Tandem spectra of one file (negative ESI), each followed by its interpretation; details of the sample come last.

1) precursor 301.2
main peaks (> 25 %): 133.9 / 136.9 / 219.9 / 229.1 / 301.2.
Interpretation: Ion formula probably C17H33O4-.

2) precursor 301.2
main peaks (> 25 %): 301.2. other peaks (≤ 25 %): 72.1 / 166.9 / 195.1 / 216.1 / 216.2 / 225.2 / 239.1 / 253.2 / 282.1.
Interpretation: Ion formula probably C17H33O4-. This scan alone may not settle the call.

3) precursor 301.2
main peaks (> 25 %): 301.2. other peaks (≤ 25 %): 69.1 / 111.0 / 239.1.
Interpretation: Ion formula probably C17H33O4-.

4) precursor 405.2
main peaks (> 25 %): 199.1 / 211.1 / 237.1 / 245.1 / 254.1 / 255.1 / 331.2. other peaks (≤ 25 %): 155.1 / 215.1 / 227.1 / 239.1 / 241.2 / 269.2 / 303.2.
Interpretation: Likely formula C21H26O8 ([M-H]-, ion C21H25O8-). Confidence 0.85.

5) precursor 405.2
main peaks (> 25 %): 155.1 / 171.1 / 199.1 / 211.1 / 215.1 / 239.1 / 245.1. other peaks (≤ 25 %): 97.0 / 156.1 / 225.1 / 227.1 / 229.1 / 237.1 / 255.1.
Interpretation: Likely formula C21H26O8 ([M-H]-, ion C21H25O8-). This scan alone may not settle the call. Confidence 0.79.

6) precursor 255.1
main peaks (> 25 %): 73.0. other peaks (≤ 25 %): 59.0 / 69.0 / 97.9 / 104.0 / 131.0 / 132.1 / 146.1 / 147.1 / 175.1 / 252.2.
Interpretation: Composition C13H19O5-; not identified further.

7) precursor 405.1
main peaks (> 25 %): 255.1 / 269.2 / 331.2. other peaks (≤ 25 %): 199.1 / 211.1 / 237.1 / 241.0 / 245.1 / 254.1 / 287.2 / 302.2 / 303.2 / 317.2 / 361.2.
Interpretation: Ion formula probably C16H21O10S-. This scan alone may not settle the call.

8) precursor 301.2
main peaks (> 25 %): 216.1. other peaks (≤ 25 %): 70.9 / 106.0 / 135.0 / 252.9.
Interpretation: Ion formula probably C17H33O4-. This scan alone may not settle the call.

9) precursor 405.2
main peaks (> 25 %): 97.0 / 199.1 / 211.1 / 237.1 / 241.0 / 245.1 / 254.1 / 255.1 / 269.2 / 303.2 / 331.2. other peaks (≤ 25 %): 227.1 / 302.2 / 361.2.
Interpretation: Likely formula C21H26O8 ([M-H]-, ion C21H25O8-). Confidence 0.85.

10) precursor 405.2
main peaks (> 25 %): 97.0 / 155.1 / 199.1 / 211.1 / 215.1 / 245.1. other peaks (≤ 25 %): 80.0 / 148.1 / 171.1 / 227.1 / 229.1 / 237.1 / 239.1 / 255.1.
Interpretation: Composition C21H25O8-; not identified further. This scan alone may not settle the call.

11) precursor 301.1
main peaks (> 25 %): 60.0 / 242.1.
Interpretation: Composition C14H21O7-; not identified further. This scan alone may not settle the call.

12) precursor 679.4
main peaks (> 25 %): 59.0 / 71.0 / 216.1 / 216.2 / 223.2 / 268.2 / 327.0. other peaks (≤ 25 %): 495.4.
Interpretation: Ion formula probably C37H59O11-. Confidence 0.52.

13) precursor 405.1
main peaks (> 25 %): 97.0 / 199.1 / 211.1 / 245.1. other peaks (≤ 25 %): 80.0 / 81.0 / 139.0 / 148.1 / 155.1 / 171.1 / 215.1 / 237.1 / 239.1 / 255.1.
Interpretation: Ion formula probably C16H21O10S-.

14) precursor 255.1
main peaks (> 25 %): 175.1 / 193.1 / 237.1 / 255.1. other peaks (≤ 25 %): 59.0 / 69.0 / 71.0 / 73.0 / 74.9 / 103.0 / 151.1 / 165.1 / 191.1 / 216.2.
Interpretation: Composition C13H19O5-; not identified further.

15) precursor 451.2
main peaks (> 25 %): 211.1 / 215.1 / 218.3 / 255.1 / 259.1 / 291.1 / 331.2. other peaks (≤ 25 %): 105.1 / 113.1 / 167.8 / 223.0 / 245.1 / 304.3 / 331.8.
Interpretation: Ion formula probably C22H27O10-. Confidence 0.64.

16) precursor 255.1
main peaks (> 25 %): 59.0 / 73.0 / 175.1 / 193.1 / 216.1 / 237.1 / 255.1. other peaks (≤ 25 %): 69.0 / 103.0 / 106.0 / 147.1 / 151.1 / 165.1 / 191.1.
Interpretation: Composition C13H19O5-; not identified further.

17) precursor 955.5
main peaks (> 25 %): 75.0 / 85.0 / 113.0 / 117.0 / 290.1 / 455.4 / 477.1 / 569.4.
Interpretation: Ion formula probably C47H71O20-.

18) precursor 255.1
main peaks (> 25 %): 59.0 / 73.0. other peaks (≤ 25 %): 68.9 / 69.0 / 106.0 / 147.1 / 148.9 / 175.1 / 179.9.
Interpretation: Composition C13H19O5-; not identified further.

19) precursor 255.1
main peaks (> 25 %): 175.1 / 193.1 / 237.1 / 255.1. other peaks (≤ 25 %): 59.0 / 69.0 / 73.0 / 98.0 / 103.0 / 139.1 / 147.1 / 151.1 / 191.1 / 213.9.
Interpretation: Composition C13H19O5-; not identified further.

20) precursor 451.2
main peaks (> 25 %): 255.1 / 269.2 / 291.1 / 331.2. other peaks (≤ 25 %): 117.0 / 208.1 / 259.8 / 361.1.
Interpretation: Composition C22H27O10-; not identified further. This ion alone may not settle the call.

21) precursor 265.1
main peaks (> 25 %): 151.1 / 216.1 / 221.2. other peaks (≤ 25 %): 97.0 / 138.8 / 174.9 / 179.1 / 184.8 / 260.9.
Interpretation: Ion formula probably C15H21O4-.

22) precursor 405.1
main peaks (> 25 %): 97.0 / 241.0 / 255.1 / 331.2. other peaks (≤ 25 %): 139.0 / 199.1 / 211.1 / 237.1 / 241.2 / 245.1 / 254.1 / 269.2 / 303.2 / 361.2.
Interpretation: Composition C16H21O10S-; not identified further. This scan alone may not settle the call.

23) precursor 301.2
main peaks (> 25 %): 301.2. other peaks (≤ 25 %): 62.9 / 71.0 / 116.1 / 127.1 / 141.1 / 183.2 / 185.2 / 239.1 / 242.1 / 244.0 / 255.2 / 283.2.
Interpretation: Ion formula probably C17H33O4-.

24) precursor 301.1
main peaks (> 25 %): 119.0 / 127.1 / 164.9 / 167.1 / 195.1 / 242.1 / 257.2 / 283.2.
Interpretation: Composition C14H21O7-; not identified further. This scan alone may not settle the call.

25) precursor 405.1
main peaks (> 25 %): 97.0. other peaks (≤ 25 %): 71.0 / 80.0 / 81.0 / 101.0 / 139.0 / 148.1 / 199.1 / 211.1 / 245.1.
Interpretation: Likely formula C16H22O10S ([M-H]-, ion C16H21O10S-).

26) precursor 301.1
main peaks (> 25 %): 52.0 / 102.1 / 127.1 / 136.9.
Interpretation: Composition C14H21O7-; not identified further. This scan alone may not settle the call.

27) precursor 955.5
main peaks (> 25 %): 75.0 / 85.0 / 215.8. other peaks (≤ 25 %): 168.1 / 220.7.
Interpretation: Ion formula probably C47H71O20-. This scan alone may not settle the call.

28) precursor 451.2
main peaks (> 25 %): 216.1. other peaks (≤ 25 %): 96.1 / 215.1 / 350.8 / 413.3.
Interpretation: Composition C22H27O10-; not identified further. This scan alone may not settle the call.

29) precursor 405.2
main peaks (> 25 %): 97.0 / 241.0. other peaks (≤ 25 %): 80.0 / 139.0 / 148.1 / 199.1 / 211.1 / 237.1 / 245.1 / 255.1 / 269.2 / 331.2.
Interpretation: Composition C21H25O8-; not identified further. This scan alone may not settle the call.
